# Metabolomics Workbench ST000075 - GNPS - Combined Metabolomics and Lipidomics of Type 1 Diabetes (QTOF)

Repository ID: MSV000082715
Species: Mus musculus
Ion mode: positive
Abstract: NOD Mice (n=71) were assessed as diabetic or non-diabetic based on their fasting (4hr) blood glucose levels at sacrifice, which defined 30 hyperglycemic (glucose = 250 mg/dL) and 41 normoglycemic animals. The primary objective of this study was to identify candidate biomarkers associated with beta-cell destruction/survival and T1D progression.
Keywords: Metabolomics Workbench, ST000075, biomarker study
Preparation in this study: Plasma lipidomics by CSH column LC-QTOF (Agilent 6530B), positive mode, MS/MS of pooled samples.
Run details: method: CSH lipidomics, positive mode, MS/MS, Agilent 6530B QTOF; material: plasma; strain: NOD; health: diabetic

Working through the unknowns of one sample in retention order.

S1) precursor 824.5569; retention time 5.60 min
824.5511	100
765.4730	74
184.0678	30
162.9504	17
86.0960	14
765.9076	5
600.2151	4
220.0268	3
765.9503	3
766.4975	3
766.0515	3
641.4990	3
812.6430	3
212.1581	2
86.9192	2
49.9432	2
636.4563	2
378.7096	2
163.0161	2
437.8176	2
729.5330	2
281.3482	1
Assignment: Tentative composition C47H80NNaO7P+. This scan alone may not settle the call.

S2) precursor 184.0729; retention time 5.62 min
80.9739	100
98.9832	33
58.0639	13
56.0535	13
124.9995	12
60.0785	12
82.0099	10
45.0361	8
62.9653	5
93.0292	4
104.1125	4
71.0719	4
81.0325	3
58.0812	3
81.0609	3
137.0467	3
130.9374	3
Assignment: Composition C5H15NO4P+; not identified further. This scan alone may not settle the call. Confidence 0.98.
Fragment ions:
  80.9739 H2O3P+
  98.9832 H4O4P+
  124.9995 C2H6O4P+

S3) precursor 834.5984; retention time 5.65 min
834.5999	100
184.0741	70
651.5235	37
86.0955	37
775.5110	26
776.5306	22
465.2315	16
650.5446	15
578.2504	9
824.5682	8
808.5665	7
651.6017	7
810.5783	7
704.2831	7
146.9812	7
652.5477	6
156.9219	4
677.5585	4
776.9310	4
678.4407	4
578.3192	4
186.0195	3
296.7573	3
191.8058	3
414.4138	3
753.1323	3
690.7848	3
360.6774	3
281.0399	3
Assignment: Likely formula C48H84NO8P ([M+H]+, ion C48H85NO8P+). Class: Glycerophospholipids. Confidence 0.75.
Fragment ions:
  86.0955 C5H12N+
  184.0741 C5H15NO4P+
  776.5306 C45H77O8P+•
  834.5999 C48H85NO8P+ precursor

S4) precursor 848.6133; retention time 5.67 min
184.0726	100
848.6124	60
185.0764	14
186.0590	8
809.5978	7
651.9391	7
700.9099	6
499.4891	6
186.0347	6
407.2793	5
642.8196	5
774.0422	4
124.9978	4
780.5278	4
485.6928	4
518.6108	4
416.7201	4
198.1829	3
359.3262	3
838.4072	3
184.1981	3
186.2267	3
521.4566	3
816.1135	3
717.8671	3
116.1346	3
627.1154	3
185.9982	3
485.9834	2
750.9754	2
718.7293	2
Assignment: Tentative composition C49H87NO8P+. Confidence 0.58.
Fragment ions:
  184.0726 C5H15NO4P+
  407.2793 C24H39O5+
  499.4891 C35H63O+
  848.6124 C49H87NO8P+ precursor

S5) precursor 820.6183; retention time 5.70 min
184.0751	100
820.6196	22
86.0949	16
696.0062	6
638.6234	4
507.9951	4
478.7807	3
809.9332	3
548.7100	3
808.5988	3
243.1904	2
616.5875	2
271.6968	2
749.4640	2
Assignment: Probably PC O-40:6, C48H86NO7P, as [M+H]+. Confidence 0.75.
Fragment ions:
  184.0751 C12H10NO+
  820.6196 C48H87NO7P+ precursor

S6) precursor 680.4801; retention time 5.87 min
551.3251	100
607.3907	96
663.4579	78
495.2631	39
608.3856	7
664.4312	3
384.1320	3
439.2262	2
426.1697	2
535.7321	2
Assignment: Tentative composition C42H67NO4P+. The call may need more than this one scan.

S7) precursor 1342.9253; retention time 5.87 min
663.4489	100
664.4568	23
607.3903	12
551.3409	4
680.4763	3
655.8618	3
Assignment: Tentative composition C84H130NO8P2+. This ion alone may not settle the call. Some main peaks are unassigned, so the spectrum may be mixed.

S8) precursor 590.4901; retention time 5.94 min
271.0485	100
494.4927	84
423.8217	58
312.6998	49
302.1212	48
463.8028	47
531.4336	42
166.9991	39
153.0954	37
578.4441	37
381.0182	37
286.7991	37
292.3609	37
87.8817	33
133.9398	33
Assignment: Composition C35H69KNO3+; not identified further. This ion alone may not settle the call. Some main peaks are unassigned, so the spectrum may be mixed.

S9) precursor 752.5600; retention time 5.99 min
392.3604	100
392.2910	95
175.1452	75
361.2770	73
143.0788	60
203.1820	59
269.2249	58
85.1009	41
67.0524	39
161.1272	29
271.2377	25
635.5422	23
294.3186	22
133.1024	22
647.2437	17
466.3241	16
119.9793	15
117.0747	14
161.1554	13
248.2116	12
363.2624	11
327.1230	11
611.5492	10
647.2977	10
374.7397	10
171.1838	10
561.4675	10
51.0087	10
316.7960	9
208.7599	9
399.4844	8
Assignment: Composition C43H79NO7P+; not identified further.

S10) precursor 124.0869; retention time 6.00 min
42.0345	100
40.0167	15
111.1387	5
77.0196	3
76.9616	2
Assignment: Likely formula C6H9N3 ([M+H]+, ion C6H10N3+). Confidence 0.78.
Possible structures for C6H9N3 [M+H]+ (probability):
  benzene-1,3,5-triamine, Nc1cc(N)cc(N)c1 (34%)
  3,3'-Iminobispropanenitrile, N#CCCNCCC#N (10%)
  benzene-1,2,4-triamine, Nc1ccc(N)c(N)c1 (8%)
  2-amino-4,6-dimethylpyrimidine, Cc1cc(C)nc(N)n1 (5%)
  2,5-dimethylpyrimidin-4-amine, Cc1ncc(C)c(N)n1 (4%)
  something else (39%)
Fragment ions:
  42.0345 C2H4N+

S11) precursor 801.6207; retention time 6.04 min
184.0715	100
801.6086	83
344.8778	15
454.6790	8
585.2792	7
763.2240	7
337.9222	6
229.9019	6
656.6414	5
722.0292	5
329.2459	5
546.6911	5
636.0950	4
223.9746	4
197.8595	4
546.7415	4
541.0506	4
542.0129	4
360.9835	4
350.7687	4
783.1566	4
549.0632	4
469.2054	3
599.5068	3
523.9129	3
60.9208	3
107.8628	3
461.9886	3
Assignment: Tentative composition C45H87NO8P+. What was isolated is the M+1 isotope of that ion.

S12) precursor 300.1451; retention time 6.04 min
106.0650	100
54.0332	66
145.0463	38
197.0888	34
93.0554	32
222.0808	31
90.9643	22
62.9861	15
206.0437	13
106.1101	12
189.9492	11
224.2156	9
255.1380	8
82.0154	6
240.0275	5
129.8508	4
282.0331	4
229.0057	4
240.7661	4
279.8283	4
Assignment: Small ions: 106.0650 C7H8N+, 54.0332 C3H4N+.

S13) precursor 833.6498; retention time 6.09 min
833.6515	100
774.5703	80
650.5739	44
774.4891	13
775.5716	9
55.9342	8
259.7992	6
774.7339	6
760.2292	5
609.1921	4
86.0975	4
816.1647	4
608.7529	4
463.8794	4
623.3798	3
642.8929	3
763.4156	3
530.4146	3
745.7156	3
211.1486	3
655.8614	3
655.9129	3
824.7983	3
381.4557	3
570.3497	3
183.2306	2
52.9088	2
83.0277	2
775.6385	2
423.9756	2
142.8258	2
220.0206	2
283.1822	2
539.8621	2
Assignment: Tentative composition C47H91N2NaO6P+.

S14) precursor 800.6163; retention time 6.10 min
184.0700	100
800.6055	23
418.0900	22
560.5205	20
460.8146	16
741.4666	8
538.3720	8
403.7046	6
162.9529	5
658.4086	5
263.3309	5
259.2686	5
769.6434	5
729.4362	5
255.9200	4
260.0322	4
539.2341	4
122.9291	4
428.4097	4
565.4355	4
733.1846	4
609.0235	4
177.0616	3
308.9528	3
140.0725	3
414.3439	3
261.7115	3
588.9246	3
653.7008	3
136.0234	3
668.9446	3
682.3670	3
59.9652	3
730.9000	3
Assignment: Tentative composition C45H87NO8P+.

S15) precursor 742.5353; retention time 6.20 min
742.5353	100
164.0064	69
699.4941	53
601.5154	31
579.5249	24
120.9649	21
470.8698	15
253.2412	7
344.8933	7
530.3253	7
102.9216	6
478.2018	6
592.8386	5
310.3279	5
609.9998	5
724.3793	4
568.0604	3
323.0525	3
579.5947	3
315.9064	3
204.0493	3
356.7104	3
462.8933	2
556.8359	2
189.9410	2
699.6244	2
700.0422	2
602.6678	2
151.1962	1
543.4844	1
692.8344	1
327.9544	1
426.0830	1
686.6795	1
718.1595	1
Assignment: Composition C39H78NNaO8P+; not identified further. This scan alone may not settle the call.

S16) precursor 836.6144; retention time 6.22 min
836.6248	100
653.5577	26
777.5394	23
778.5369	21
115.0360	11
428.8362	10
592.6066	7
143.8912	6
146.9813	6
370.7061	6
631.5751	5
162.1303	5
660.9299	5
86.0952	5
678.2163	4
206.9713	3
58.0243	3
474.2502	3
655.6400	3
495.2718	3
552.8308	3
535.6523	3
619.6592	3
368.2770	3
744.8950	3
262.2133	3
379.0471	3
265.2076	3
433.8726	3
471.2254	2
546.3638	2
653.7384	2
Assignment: Composition C46H88NNaO8P+; not identified further.
